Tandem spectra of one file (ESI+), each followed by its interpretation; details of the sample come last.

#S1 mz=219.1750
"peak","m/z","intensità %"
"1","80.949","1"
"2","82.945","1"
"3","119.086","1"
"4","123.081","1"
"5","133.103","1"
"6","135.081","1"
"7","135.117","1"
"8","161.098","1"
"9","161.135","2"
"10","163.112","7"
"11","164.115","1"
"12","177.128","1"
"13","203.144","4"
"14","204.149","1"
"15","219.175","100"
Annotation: Likely formula C15H22O ([M+H]+, ion C15H23O+). Estimated probability 0.87. RT = 318 s.
Peak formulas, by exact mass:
- 119.086: C9H11+ (loss of C6H12O)
- 123.081: C8H11O+ (loss of C7H12)
- 135.081: C9H11O+ (loss of C6H12)
- 135.117: C10H15+ (loss of C5H8O)
- 163.112: C11H15O+ (loss of C4H8)
- 177.128: C12H17O+ (loss of C3H6)
- 203.144: C14H19O+ (loss of CH4)
- 219.175: C15H23O+ precursor

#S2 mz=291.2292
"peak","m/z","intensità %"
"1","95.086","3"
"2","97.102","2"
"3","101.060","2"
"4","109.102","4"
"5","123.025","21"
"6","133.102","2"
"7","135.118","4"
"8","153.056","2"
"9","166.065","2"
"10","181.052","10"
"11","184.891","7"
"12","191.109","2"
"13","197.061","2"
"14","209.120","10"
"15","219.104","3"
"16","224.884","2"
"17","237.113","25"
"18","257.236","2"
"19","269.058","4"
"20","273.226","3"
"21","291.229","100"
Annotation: No confident formula. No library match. RT = 319 s

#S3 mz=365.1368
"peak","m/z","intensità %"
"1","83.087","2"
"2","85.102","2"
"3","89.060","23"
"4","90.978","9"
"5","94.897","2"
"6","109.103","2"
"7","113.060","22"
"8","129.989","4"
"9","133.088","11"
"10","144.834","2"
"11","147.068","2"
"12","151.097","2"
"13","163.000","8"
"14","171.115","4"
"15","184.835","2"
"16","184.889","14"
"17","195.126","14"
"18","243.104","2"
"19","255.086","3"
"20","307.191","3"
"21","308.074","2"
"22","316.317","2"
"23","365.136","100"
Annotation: Tentatively Di(propylene glycol) dibenzoate, CC(COCC(C)OC(=O)c1ccccc1)OC(=O)c1ccccc1 or a related isomer (C20H22O5, [M+Na]+). Another ion of the same compound would help confirm this. Estimated probability 0.65. RT = 319 s.
Peak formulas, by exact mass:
- 83.087: C6H11+
- 85.102: C6H13+
- 113.060: C6H9O2+
- 129.989: C4H2O5+•
- 151.097: C6H15O4+
- 163.000: C6H4NaO4+
- 243.104: C15H15O3+ (loss of C5H7NaO2)
- 365.136: C20H22NaO5+ precursor

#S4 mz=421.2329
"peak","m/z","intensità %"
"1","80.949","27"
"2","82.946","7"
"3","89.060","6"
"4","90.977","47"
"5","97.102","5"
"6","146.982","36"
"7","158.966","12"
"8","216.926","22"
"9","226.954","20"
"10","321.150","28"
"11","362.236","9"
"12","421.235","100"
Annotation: The ion is C18H39NaO7P+. Much of the strong signal is not assigned to this ion. RT = 318 s

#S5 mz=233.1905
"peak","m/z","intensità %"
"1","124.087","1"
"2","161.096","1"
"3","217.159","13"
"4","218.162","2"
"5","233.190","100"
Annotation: Likely formula C16H24O ([M+H]+, ion C16H25O+). Estimated probability 0.81. RT = 317 s.
Structure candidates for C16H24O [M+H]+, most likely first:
- 1-(3,5-ditert-butylphenyl)ethanone, CC(=O)c1cc(C(C)(C)C)cc(C(C)(C)C)c1: 0.11
- p-Octylacetophenone, CCCCCCCCc1ccc(C(C)=O)cc1: 0.04
- none of these: 0.85
Peak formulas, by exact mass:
- 161.096: C11H13O+ (loss of C5H12)
- 217.159: C15H21O+ (loss of CH4)
- 233.190: C16H25O+ precursor

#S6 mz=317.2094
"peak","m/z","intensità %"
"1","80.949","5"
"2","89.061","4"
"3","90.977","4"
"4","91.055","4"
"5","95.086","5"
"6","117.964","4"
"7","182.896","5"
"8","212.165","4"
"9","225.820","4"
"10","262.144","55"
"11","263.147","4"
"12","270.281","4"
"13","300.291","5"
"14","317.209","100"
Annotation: Tentative composition C18H30NaO3+. A better scan would help confirm this. RT = 316 s

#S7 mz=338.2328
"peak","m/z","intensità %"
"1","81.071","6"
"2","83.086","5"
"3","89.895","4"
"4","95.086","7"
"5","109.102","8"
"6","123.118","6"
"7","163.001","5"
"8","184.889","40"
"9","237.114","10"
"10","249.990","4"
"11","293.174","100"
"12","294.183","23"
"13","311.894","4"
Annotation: Losses from the precursor: C2H7N to 293.174. No confident formula. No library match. RT = 318 s

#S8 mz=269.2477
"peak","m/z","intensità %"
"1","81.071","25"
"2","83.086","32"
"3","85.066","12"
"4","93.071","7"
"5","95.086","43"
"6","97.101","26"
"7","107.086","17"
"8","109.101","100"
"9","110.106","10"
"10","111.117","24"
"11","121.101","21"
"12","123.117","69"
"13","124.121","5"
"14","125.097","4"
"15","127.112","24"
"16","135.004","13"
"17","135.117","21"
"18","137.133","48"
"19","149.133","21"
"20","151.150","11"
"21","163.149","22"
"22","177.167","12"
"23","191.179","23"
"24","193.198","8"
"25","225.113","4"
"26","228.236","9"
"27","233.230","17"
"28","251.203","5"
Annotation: Likely formula C17H32O2 ([M+H]+, ion C17H33O2+). Estimated probability 0.83. RT = 319 s.
Peak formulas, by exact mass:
- 81.071: C6H9+ (loss of C11H24O2)
- 83.086: C6H11+ (loss of C11H22O2)
- 85.066: C5H9O+ (loss of C12H24O)
- 93.071: C7H9+ (loss of C10H24O2)
- 95.086: C7H11+ (loss of C10H22O2)
- 97.101: C7H13+ (loss of C10H20O2)
- 107.086: C8H11+ (loss of C9H22O2)
- 109.101: C8H13+ (loss of C9H20O2)
- 111.117: C8H15+ (loss of C9H18O2)
- 121.101: C9H13+ (loss of C8H20O2)
- 123.117: C9H15+ (loss of C8H18O2)
- 127.112: C8H15O+ (loss of C9H18O)
- 135.117: C10H15+ (loss of C7H18O2)
- 137.133: C10H17+ (loss of C7H16O2)
- 191.179: C14H23+ (loss of C3H10O2)

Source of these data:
Organism or sample type: Zea mays with Bacillus subtilis
Instrument: Q-Exactive
Preparation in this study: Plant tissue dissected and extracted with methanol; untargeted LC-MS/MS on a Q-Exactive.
Material: corn plant tissue
Treatment: Bacillus subtilis inoculation
Extract: methanol
Study: Corn-Bacillus Interaction V
Accession: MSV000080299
